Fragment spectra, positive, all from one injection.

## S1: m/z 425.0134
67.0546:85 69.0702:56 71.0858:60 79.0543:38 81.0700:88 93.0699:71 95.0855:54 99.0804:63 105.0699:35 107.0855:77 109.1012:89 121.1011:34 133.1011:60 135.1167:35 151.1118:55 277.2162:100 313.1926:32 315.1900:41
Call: Small ions: 151.1118 C10H15O+, 109.1012 C8H13+, 107.0855 C8H11+, 105.0699 C8H9+, 99.0804 C6H11O+, 95.0855 C7H11+, 93.0699 C7H9+, 81.0700 C6H9+, 79.0543 C6H7+, 71.0858 C5H11+, 69.0702 C5H9+, 67.0546 C5H7+. Observed at 6.6 min.

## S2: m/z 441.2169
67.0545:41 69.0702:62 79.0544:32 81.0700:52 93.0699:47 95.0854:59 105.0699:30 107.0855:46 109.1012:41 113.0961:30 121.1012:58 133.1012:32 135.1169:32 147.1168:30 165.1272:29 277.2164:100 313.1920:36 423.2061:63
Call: Formula candidates: C19H39O7P2+ 0.65; C20H33N4O5S+ 0.18. If right, neutral C19H38O7P2, [M+H]+. If C19H39O7P2+: main product ions: 423.2061 C19H37O6P2+, 313.1920 C17H30O3P+, 277.2164 C18H29O2+, 165.1272 C11H17O+, 113.0961 C7H13O+, 109.1012 C8H13+, 107.0855 C8H11+, 105.0699 C8H9+, 95.0854 C7H11+, 93.0699 C7H9+, 81.0700 C6H9+, 79.0544 C6H7+, 69.0702 C5H9+, 67.0545 C5H7+. Neutral losses: H2O to 423.2061. Observed at 6.7 min.

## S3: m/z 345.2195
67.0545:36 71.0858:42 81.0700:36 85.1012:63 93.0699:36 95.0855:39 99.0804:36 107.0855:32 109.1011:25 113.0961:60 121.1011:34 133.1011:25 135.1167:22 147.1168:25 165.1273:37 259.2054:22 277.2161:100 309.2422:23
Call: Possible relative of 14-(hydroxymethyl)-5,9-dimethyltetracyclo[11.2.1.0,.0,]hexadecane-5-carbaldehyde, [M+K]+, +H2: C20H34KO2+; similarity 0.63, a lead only. Formula candidates: C20H34KO2+ 0.12. Neutral losses: HCl to 309.2422. Small ions: 165.1273 C11H17O+, 113.0961 C7H13O+, 109.1011 C8H13+, 107.0855 C8H11+, 99.0804 C6H11O+, 95.0855 C7H11+, 93.0699 C7H9+, 85.1012 C6H13+, 81.0700 C6H9+, 71.0858 C5H11+, 67.0545 C5H7+. Observed at 6.7 min.

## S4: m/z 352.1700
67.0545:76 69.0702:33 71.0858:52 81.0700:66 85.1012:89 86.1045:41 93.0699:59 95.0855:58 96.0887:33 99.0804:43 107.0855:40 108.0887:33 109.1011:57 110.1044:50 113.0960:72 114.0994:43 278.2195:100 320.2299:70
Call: Small ions: 113.0960 C7H13O+, 109.1011 C8H13+, 107.0855 C8H11+, 99.0804 C6H11O+, 95.0855 C7H11+, 93.0699 C7H9+, 85.1012 C6H13+, 81.0700 C6H9+, 71.0858 C5H11+, 69.0702 C5H9+, 67.0545 C5H7+. Observed at 6.7 min.

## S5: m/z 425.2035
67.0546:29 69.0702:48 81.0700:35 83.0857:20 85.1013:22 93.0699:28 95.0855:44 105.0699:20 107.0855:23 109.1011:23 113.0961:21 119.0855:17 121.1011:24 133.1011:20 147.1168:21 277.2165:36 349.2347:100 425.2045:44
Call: Small ions: 119.0855 C9H11+, 113.0961 C7H13O+, 109.1011 C8H13+, 107.0855 C8H11+, 105.0699 C8H9+, 95.0855 C7H11+, 93.0699 C7H9+, 85.1013 C6H13+, 83.0857 C6H11+, 81.0700 C6H9+, 69.0702 C5H9+, 67.0546 C5H7+. Observed at 6.8 min.

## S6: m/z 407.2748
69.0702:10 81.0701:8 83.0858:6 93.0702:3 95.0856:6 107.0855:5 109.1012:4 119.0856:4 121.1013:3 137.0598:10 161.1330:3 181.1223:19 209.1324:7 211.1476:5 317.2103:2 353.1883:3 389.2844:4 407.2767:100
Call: Formula candidates: C19H39N2O7+ 0.16. Small ions: 137.0598 C8H9O2+, 119.0856 C9H11+, 109.1012 C8H13+, 107.0855 C8H11+, 95.0856 C7H11+, 93.0702 C7H9+, 83.0858 C6H11+, 81.0701 C6H9+, 69.0702 C5H9+. Observed at 6.9 min.

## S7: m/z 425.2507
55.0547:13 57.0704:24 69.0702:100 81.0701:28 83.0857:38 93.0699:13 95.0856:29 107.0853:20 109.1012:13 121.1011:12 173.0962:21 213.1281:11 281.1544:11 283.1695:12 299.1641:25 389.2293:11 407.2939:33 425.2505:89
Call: Tentative composition C21H38NaO7+. Another ion of the same compound would help confirm this. Confidence 0.53. Observed at 7.1 min.
Assigned peaks: m/z 55.0547 C4H7+ | m/z 57.0704 C4H9+ | m/z 69.0702 C5H9+ | m/z 81.0701 C6H9+ | m/z 83.0857 C6H11+ | m/z 93.0699 C7H9+ | m/z 95.0856 C7H11+ | m/z 107.0853 C8H11+ | m/z 109.1012 C8H13+ | m/z 173.0962 C12H13O+ | m/z 213.1281 C15H17O+ | m/z 283.1695 C19H23O2+ (C2H15NaO5 lost) | m/z 425.2505 precursor

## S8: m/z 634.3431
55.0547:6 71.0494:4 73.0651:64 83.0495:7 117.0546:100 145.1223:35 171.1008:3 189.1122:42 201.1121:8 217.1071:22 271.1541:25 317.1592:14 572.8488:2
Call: Formula candidates: C30H52NO13+ 0.80. If right, neutral C30H48O13, [M+NH4]+. If C30H52NO13+: fragment formulas: 317.1592 C15H25O7+, 271.1541 C14H23O5+, 217.1071 C10H17O5+, 201.1121 C10H17O4+, 189.1122 C9H17O4+, 145.1223 C8H17O2+, 117.0546 C5H9O3+, 83.0495 C5H7O+, 73.0651 C4H9O+, 71.0494 C4H7O+, 55.0547 C4H7+. Observed at 7.3 min.

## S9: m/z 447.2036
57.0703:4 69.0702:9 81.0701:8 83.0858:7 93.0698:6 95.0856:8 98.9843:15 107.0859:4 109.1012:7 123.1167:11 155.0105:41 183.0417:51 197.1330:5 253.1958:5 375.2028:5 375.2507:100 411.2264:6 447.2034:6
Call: Small ions: 109.1012 C8H13+, 95.0856 C7H11+, 93.0698 C7H9+, 83.0858 C6H11+, 81.0701 C6H9+, 69.0702 C5H9+. Observed at 7.4 min.

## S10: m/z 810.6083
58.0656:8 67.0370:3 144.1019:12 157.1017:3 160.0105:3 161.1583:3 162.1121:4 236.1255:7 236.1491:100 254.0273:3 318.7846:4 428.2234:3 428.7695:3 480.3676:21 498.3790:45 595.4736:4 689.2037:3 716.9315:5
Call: Tentative composition C46H84NO10+. Another ion of the same compound would help confirm this. Confidence 0.73. Observed at 7.5 min.
Assigned peaks: m/z 58.0656 C3H8N+ | m/z 144.1019 C7H14NO2+ | m/z 162.1121 C7H16NO3+ | m/z 236.1491 C10H22NO5+ | m/z 480.3676 C28H50NO5+ | m/z 498.3790 C28H52NO6+

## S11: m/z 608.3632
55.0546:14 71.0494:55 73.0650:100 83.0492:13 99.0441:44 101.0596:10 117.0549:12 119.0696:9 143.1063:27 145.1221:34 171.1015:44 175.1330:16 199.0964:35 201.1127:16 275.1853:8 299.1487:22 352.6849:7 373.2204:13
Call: Formula candidates: C29H54NO12+ 0.21. Small ions: 171.1015 C9H15O3+, 145.1221 C8H17O2+, 143.1063 C8H15O2+, 117.0549 C5H9O3+, 101.0596 C5H9O2+, 99.0441 C5H7O2+, 83.0492 C5H7O+, 73.0650 C4H9O+, 71.0494 C4H7O+, 55.0546 C4H7+. Observed at 7.6 min.

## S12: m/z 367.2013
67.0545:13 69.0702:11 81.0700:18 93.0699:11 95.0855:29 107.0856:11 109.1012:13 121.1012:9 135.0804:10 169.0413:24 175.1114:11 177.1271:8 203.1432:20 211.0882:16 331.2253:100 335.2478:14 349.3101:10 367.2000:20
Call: Neutral losses: HCl to 331.2253. Small ions: 135.0804 C9H11O+, 109.1012 C8H13+, 107.0856 C8H11+, 95.0855 C7H11+, 93.0699 C7H9+, 81.0700 C6H9+, 69.0702 C5H9+, 67.0545 C5H7+. Observed at 7.8 min.

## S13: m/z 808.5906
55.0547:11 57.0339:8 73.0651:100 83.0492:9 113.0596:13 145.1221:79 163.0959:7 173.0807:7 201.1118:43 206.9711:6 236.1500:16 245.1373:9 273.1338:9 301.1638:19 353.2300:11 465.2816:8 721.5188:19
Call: Small ions: 173.0807 C8H13O4+, 145.1221 C8H17O2+, 113.0596 C6H9O2+, 83.0492 C5H7O+, 73.0651 C4H9O+, 57.0339 C3H5O+, 55.0547 C4H7+. Observed at 7.9 min.

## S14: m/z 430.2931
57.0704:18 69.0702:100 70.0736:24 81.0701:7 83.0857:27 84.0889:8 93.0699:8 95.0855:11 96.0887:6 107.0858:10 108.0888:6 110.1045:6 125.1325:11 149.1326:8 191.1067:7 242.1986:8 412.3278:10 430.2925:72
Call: Tentative composition C24H41NNaO4+. Another ion of the same compound would help confirm this. Confidence 0.60. Observed at 7.9 min.
Assigned peaks: m/z 57.0704 C4H9+ | m/z 69.0702 C5H9+ | m/z 81.0701 C6H9+ | m/z 83.0857 C6H11+ | m/z 93.0699 C7H9+ | m/z 95.0855 C7H11+ | m/z 107.0858 C8H11+ | m/z 125.1325 C9H17+ | m/z 149.1326 C11H17+ | m/z 191.1067 C12H15O2+ | m/z 430.2925 precursor

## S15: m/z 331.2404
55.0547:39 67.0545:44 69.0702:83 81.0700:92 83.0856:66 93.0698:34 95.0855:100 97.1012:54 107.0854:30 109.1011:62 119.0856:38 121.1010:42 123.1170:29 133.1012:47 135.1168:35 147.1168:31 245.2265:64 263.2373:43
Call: Small ions: 119.0856 C9H11+, 109.1011 C8H13+, 107.0854 C8H11+, 97.1012 C7H13+, 95.0855 C7H11+, 93.0698 C7H9+, 83.0856 C6H11+, 81.0700 C6H9+, 69.0702 C5H9+, 67.0545 C5H7+. Observed at 8.0 min.

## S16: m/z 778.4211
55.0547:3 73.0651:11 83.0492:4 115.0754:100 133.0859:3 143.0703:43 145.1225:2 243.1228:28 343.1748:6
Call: Small ions: 143.0703 C7H11O3+, 115.0754 C6H11O2+, 73.0651 C4H9O+. Observed at 8.3 min.

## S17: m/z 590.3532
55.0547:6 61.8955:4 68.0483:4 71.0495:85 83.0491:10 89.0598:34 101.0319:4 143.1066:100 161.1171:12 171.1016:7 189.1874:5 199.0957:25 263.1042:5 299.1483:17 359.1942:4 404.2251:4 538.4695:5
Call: Tentative composition C29H52NO11+. Confidence 0.70. Observed at 8.6 min.
Assigned peaks: m/z 55.0547 C4H7+ | m/z 71.0495 C4H7O+ | m/z 83.0491 C5H7O+ | m/z 89.0598 C4H9O2+ | m/z 143.1066 C8H15O2+ | m/z 161.1171 C8H17O3+ | m/z 171.1016 C9H15O3+ | m/z 199.0957 C10H15O4+ | m/z 299.1483 C15H23O6+

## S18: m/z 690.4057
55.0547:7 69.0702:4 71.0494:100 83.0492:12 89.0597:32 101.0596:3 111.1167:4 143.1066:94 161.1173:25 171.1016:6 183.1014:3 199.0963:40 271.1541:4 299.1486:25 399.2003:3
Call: Tentative composition C34H60NO13+. Confidence 0.55. Observed at 9.0 min.
Assigned peaks: m/z 55.0547 C4H7+ | m/z 69.0702 C5H9+ | m/z 71.0494 C4H7O+ | m/z 83.0492 C5H7O+ | m/z 89.0597 C4H9O2+ | m/z 143.1066 C8H15O2+ | m/z 161.1173 C8H17O3+ | m/z 171.1016 C9H15O3+ | m/z 199.0963 C10H15O4+ | m/z 271.1541 C14H23O5+ | m/z 299.1486 C15H23O6+

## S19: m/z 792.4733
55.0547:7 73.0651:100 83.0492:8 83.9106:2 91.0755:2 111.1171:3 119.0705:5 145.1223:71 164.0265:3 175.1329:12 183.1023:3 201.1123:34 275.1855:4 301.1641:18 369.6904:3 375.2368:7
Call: Small ions: 145.1223 C8H17O2+, 83.0492 C5H7O+, 73.0651 C4H9O+, 55.0547 C4H7+. Observed at 9.0 min.

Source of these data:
Source given for the study: environmental samples
Mass spectrometer: Q Exactive
Sample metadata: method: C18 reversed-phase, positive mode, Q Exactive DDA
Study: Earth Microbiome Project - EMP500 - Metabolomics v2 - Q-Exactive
